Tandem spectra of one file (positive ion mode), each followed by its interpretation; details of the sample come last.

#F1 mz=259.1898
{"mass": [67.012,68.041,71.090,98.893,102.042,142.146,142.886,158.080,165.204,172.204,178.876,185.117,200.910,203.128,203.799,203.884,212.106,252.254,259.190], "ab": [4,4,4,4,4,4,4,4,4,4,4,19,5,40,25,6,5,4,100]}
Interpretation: Ion formula C14H27O4+; adduct and structure open. A better scan would help confirm this. Retention time: 1830 s.

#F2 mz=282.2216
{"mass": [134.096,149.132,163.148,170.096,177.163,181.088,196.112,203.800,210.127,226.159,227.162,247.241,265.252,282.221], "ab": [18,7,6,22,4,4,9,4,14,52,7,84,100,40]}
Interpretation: Ion C20H28N+, likely [M+H]+ of C20H27N; structure open. Some main peaks are unassigned, so the spectrum may be mixed. Retention time: 1849 s.

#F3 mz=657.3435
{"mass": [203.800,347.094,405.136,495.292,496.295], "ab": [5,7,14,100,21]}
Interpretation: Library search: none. No confident formula. Losses from the precursor: C6H10O5 to 495.292. Retention time: 1875 s.

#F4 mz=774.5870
{"mass": [203.803,250.156,269.710,369.234,391.283,448.461,472.362,472.947,473.366,490.373,518.346,519.349,536.357,573.825,645.785,700.584,725.792,730.595,731.598], "ab": [24,4,4,5,8,10,60,4,15,16,100,26,10,4,6,6,5,36,14], "ion": ["","","","","","","C26H50NO6+","","","C26H52NO7+","C30H48NO6+","","C30H50NO7+","","","","","",""]}
Interpretation: Tentative composition C46H80NO8+. Retention time: 1877 s.

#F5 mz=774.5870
{"mass": [203.798,203.883,256.308,293.708,342.336,373.699,389.449,448.448,472.362,473.366,490.373,507.302,508.700,518.346,519.348,536.355,645.762,700.584,730.596,731.600], "ab": [22,5,4,4,5,4,5,5,61,9,18,4,4,100,23,8,7,6,32,17], "ion": ["","","","","C21H44NO2+","","","","C26H50NO6+","","C26H52NO7+","","","C30H48NO6+","","","","","",""]}
Interpretation: Tentative composition C46H80NO8+. Retention time: 1882 s.

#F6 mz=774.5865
{"mass": [200.910,203.799,389.437,391.283,448.448,472.362,473.364,490.374,491.374,518.346,519.350,536.357,537.358,645.764,700.585,730.596,731.599], "ab": [6,21,5,8,8,60,12,23,5,100,27,13,4,7,6,37,22], "ion": ["","","","C24H39O4+","","C26H50NO6+","","C26H52NO7+","","C30H48NO6+","","C30H50NO7+","","","","C45H80NO6+ loss of CO2",""]}
Interpretation: Tentative composition C46H80NO8+. Retention time: 1887 s.

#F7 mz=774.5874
{"mass": [203.805,472.362,473.365,490.372,491.375,518.346,519.349,536.357,597.497,645.757,700.599,730.595,731.598], "ab": [15,57,12,21,4,100,28,10,4,4,4,34,16], "ion": ["","C26H50NO6+","","","","C30H48NO6+","","C30H50NO7+","","","","",""]}
Interpretation: Tentative composition C46H80NO8+. Retention time: 1892 s.

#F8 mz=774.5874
{"mass": [203.798,448.451,472.362,473.365,490.373,518.346,519.349,520.353,536.357,537.362,645.766,730.595,731.597], "ab": [17,6,67,18,19,100,35,6,11,5,5,39,14], "ion": ["","C30H58NO+","C26H50NO6+","","C26H52NO7+","C30H48NO6+","","","C30H50NO7+","","","",""]}
Interpretation: Tentative composition C46H80NO8+. Retention time: 1894 s.

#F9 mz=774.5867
{"mass": [200.909,203.801,238.946,448.452,472.362,473.366,490.373,518.346,519.349,536.356,645.772,730.595,731.598], "ab": [5,20,4,8,56,13,21,100,30,13,6,29,14], "ion": ["","","","C30H58NO+","C26H50NO6+","","C26H52NO7+","C30H48NO6+","","","","",""]}
Interpretation: Tentative composition C46H80NO8+. Retention time: 1897 s.

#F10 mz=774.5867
{"mass": [203.800,389.382,472.362,473.366,490.373,491.374,518.346,519.349,536.357,537.357,645.785,700.586,730.594,731.599], "ab": [17,5,69,15,20,4,100,30,17,5,4,7,33,13], "ion": ["","","C26H50NO6+","","C26H52NO7+","","C30H48NO6+","","C30H50NO7+","","","","",""]}
Interpretation: Tentative composition C46H80NO8+. Retention time: 1899 s.

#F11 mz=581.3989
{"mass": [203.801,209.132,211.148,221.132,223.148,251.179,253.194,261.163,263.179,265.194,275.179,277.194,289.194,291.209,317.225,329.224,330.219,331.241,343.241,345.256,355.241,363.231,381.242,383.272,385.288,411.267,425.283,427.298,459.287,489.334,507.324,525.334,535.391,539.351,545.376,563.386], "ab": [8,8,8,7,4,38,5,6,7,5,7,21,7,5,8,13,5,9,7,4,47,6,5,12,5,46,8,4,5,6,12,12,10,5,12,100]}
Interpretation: Ion C40H53O3+, likely [M+H]+ of C40H52O3; structure open. Retention time: 1927 s.

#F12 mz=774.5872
{"mass": [203.799,389.425,391.284,472.362,473.365,490.373,518.346,519.349,536.357,645.746,700.587,730.596,731.597], "ab": [17,6,5,66,12,19,100,26,13,5,4,33,14], "ion": ["","","C24H39O4+","C26H50NO6+","","C26H52NO7+","C30H48NO6+","","","","C44H78NO5+ loss of C2H2O3","",""]}
Interpretation: Tentative composition C46H80NO8+. Retention time: 1932 s.

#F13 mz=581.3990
{"mass": [203.799,207.116,209.132,211.148,221.132,235.148,251.179,261.163,263.179,275.179,277.195,287.179,289.194,291.210,317.225,329.224,331.241,343.241,345.256,355.241,363.231,381.242,383.272,385.288,393.258,411.267,425.283,427.298,448.441,489.332,507.324,525.334,535.391,545.376,563.386,564.389], "ab": [12,5,6,5,6,4,38,7,6,8,19,5,5,5,7,13,7,8,4,55,7,5,15,4,6,40,10,4,4,6,11,13,8,12,100,6], "ion": ["","C16H15+","C16H17+","C16H19+","C17H17+","C18H19+","C19H23+","C20H21+","C20H23+","C21H23+","C21H25+","C22H23+","C22H25+","","","","","","","C27H31+","C25H31O2+","C25H33O3+","","","C30H33+","C30H35O+","C31H37O+","C31H39O+","","","C36H43O2+ loss of C4H10O","","","","",""]}
Interpretation: Ion C40H53O3+, likely [M+H]+ of C40H52O3; structure open. Estimated probability 0.77. Retention time: 1934 s.

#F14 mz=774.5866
{"mass": [203.801,448.450,472.362,473.365,490.373,491.377,518.346,519.350,536.356,537.363,645.769,730.596,731.599], "ab": [17,6,65,11,18,5,100,23,12,4,5,32,15], "ion": ["","","C26H50NO6+","","C26H52NO7+","","C30H48NO6+","","","","","C45H80NO6+ loss of CO2",""]}
Interpretation: Tentative composition C46H80NO8+. Retention time: 1937 s.

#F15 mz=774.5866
{"mass": [203.800,389.438,448.446,472.362,473.366,490.373,491.374,518.346,519.349,536.356,613.483,700.590,730.596,731.599], "ab": [15,4,5,65,15,18,5,100,29,13,7,4,33,16], "ion": ["","","","C26H50NO6+","","C26H52NO7+","","C30H48NO6+","","","C39H65O5+","","C45H80NO6+ loss of CO2",""]}
Interpretation: Tentative composition C46H80NO8+. Retention time: 1938 s.

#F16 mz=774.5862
{"mass": [203.801,448.468,472.362,473.366,490.372,491.377,518.346,519.350,536.357,537.359,613.479,645.792,700.591,730.595,731.599], "ab": [14,5,68,16,19,6,100,32,13,4,8,4,5,34,15], "ion": ["","","C26H50NO6+","","C26H52NO7+","","C30H48NO6+","","C30H50NO7+","","","","","",""]}
Interpretation: Tentative composition C46H80NO8+. Retention time: 1943 s.

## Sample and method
Species: Chrysotila carterae
Instrument: LTQ Orbitrap
Study design: Comparative untargeted metabolomics of ethyl acetate extracts from seven seaweeds and many microalgal strains from a culture collection, to explore chemical diversity across algal groups. A second analysis compares strains within genera, including four Dunaliella tertiolecta strains from different environments.
Run details: strain: CCAP 961-5; extract: ethyl acetate; material: microalgal culture extract
Data set: Exploring the Chemical Space of Seaweeds and Microalgae Using Comparative Metabolomics
MassIVE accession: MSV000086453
